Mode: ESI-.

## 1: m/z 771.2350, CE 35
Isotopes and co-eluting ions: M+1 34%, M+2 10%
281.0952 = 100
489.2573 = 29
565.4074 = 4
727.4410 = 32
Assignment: Tentative composition C34H43O20-. This scan alone may not settle the call. Eluted at 41.5 min.

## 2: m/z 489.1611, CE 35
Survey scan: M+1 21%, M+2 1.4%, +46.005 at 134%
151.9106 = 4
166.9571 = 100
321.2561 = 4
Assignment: Tentative composition C21H29O13-. This scan alone may not settle the call. Some main peaks are unassigned, so the spectrum may be mixed. Eluted at 41.5 min.

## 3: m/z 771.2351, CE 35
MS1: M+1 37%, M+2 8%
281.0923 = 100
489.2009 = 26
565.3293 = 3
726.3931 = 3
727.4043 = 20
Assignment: Tentative composition C34H43O20-. This scan alone may not settle the call. Some main peaks are unassigned, so the spectrum may be mixed. Eluted at 41.5 min.

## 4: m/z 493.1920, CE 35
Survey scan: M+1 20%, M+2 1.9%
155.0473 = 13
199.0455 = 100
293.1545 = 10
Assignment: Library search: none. Ranked ion formulas (unconfirmed): C25H35O6P2- 0.30. Eluted at 41.5 min.

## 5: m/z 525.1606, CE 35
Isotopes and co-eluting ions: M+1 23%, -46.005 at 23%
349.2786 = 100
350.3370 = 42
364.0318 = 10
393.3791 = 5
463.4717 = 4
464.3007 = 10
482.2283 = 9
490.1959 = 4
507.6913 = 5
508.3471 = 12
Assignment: Tentative composition C24H29O13-. Some main peaks are unassigned, so the spectrum may be mixed. Eluted at 41.6 min.

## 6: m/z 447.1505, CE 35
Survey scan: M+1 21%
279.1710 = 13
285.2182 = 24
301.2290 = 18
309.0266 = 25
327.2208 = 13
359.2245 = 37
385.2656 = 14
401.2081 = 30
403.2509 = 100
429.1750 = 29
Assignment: Tentative composition C19H27O12-. Some main peaks are unassigned, so the spectrum may be mixed. Eluted at 41.6 min.

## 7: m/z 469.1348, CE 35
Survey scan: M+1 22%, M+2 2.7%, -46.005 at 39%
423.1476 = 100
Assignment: Tentative composition C21H25O12-. This scan alone may not settle the call. Some main peaks are unassigned, so the spectrum may be mixed. Eluted at 41.6 min.

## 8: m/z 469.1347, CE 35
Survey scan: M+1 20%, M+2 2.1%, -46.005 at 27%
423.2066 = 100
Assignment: Tentative composition C21H25O12-. This scan alone may not settle the call. Some main peaks are unassigned, so the spectrum may be mixed. Eluted at 41.6 min.

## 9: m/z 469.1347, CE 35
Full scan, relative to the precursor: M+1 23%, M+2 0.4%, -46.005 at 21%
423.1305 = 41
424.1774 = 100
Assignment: Tentative composition C21H25O12-. Some main peaks are unassigned, so the spectrum may be mixed. Eluted at 41.7 min.

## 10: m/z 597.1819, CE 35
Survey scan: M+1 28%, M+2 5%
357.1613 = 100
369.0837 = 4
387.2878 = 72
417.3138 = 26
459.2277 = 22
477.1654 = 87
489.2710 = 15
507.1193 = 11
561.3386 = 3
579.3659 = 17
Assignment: Composition C27H33O15-; not identified further. This scan alone may not settle the call. Eluted at 41.8 min.

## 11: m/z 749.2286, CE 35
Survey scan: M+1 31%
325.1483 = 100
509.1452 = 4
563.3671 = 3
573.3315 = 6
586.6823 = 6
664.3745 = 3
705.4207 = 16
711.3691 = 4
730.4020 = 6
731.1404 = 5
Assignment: Tentative composition C35H41O18-. Eluted at 41.8 min.

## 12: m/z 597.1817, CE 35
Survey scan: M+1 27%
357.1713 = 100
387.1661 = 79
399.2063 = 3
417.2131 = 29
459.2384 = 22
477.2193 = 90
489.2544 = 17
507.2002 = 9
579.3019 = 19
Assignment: Tentatively Phloretin + C-Hex, C-Hex, O=C(CCc1ccc(O)cc1)c1c(O)c(C2OC(CO)C(O)C(O)C2O)c(O)c(C2OC(CO)C(O)C(O)C2O)c1O or a related isomer (C27H34O15, [M-H]-). This scan alone may not settle the call. Confidence 0.53. Eluted at 41.8 min.
Structure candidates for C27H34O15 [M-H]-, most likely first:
- 39% Phloretin + C-Hex, C-Hex, O=C(CCc1ccc(O)cc1)c1c(O)c(C2OC(CO)C(O)C(O)C2O)c(O)c(C2OC(CO)C(O)C(O)C2O)c1O
- 61% not listed
Peaks:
- 387.1661: C18H27O9-
- 357.1713: C21H25O5-

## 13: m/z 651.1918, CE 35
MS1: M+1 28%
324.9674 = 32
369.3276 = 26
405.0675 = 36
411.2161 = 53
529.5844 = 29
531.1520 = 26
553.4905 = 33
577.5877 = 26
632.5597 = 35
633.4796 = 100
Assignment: Tentative composition C30H35O16-. Some main peaks are unassigned, so the spectrum may be mixed. Eluted at 41.8 min.

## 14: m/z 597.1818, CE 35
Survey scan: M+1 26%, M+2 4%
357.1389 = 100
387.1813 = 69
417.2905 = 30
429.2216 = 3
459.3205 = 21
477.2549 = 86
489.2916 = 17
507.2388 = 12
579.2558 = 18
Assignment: Composition C27H33O15-; not identified further. This scan alone may not settle the call. Some main peaks are unassigned, so the spectrum may be mixed. Eluted at 41.8 min.

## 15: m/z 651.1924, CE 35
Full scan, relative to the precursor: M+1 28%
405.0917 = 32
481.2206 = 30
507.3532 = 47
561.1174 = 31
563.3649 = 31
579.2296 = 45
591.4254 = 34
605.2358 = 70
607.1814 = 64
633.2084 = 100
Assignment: Tentative composition C30H35O16-. This scan alone may not settle the call. Some main peaks are unassigned, so the spectrum may be mixed. Eluted at 41.8 min.

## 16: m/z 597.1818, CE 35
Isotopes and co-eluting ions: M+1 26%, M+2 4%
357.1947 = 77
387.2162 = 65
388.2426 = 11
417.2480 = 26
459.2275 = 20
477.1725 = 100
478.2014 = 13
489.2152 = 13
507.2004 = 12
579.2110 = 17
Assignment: Composition C27H33O15-; not identified further. This scan alone may not settle the call. Eluted at 41.8 min.

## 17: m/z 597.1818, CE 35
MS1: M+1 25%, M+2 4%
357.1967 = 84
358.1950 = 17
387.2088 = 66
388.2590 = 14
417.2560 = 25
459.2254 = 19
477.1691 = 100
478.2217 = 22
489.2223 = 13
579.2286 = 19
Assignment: Composition C27H33O15-; not identified further. This scan alone may not settle the call. Some main peaks are unassigned, so the spectrum may be mixed. Eluted at 41.9 min.

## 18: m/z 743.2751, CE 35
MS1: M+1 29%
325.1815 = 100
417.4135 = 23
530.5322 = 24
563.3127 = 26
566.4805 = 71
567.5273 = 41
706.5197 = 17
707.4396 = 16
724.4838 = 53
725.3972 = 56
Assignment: Tentative composition C34H47O18-. Some main peaks are unassigned, so the spectrum may be mixed. Eluted at 41.9 min.

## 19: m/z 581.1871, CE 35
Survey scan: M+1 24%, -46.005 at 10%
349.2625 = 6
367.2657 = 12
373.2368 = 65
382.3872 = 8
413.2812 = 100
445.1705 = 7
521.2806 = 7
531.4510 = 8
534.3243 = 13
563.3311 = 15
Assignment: Tentative composition C27H33O14-. Some main peaks are unassigned, so the spectrum may be mixed. Eluted at 41.9 min.

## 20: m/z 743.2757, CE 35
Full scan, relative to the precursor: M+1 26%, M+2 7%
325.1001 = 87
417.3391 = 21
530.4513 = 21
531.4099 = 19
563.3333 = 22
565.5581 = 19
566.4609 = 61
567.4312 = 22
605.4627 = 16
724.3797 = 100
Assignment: Tentative composition C34H47O18-. Some main peaks are unassigned, so the spectrum may be mixed. Eluted at 41.9 min.

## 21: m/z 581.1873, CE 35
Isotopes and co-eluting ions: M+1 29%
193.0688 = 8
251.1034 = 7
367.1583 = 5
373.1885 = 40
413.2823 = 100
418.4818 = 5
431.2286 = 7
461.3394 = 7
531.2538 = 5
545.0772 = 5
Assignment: Tentative composition C27H33O14-. This scan alone may not settle the call. Some main peaks are unassigned, so the spectrum may be mixed. Eluted at 41.9 min.

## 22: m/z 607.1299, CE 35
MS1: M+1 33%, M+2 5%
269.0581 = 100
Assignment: Tentative composition C27H27O16-. This scan alone may not settle the call. Eluted at 42.0 min.

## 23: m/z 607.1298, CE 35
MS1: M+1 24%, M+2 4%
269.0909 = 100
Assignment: Tentative composition C27H27O16-. This scan alone may not settle the call. Some main peaks are unassigned, so the spectrum may be mixed. Eluted at 42.0 min.

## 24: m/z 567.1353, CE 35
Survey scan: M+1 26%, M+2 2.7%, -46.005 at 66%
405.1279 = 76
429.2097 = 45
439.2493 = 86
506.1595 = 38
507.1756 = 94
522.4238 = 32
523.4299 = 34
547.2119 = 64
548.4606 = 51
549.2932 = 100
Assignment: Tentative composition C25H27O15-. Some main peaks are unassigned, so the spectrum may be mixed. Eluted at 42.0 min.

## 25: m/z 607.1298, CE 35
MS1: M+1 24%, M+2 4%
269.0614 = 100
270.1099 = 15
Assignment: Tentative composition C27H27O16-. Confidence 0.66. Eluted at 42.0 min.
Peaks:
- 270.1099: C13H18O6-•

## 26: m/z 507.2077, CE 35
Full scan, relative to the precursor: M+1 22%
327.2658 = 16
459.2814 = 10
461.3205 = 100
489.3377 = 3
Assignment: Composition C22H35O13-; not identified further. This scan alone may not settle the call. Some main peaks are unassigned, so the spectrum may be mixed. Eluted at 42.1 min.

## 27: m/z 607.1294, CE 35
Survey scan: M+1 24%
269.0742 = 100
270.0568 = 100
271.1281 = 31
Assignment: Tentative composition C27H27O16-. This scan alone may not settle the call. Some main peaks are unassigned, so the spectrum may be mixed. Eluted at 42.2 min.

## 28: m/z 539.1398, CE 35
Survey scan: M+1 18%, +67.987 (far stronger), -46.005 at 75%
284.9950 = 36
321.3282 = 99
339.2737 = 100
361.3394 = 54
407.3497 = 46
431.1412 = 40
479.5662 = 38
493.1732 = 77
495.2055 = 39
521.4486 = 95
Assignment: Tentative composition C24H27O14-. This scan alone may not settle the call. Some main peaks are unassigned, so the spectrum may be mixed. Eluted at 42.2 min.

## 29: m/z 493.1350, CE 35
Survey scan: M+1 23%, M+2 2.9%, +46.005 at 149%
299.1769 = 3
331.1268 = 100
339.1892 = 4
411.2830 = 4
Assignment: Tentative composition C23H25O12-. Another ion of the same compound would help confirm this. Eluted at 42.2 min.

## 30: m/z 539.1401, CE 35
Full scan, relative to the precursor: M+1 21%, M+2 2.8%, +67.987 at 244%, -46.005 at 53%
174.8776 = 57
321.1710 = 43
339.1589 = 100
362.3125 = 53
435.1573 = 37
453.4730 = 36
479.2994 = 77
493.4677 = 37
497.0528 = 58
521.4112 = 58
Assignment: Tentative composition C24H27O14-. Some main peaks are unassigned, so the spectrum may be mixed. Eluted at 42.2 min.

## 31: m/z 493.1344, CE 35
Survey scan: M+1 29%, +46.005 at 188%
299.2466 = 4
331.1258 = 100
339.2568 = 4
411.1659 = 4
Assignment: Tentative composition C23H25O12-. Another ion of the same compound would help confirm this. Eluted at 42.3 min.

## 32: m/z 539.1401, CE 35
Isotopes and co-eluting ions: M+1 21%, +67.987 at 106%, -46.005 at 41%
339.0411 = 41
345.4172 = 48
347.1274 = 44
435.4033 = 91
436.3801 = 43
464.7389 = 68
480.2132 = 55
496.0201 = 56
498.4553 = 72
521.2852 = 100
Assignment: Tentative composition C24H27O14-. Some main peaks are unassigned, so the spectrum may be mixed. Eluted at 42.3 min.

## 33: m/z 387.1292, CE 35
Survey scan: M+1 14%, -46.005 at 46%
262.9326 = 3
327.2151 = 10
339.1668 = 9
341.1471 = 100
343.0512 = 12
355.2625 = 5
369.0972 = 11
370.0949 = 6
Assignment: Tentative composition C17H23O10-. Some main peaks are unassigned, so the spectrum may be mixed. Eluted at 42.3 min.

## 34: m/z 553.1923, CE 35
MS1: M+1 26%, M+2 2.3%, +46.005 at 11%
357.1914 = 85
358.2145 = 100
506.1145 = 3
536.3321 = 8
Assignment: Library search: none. Ranked ion formulas (unconfirmed): C26H33O13- 0.83. If right, neutral C26H34O13, [M-H]-. Eluted at 42.3 min.

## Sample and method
Listed for the study as a whole: Petroselinum crispum, blank sample
MS platform: LTQ-FT (Thermo Fisher Scientific)
Run details: cultivar: Paramount; organism: Petroselinum crispum; tissue: root
Project: LC-MS analysis of parsley
Repository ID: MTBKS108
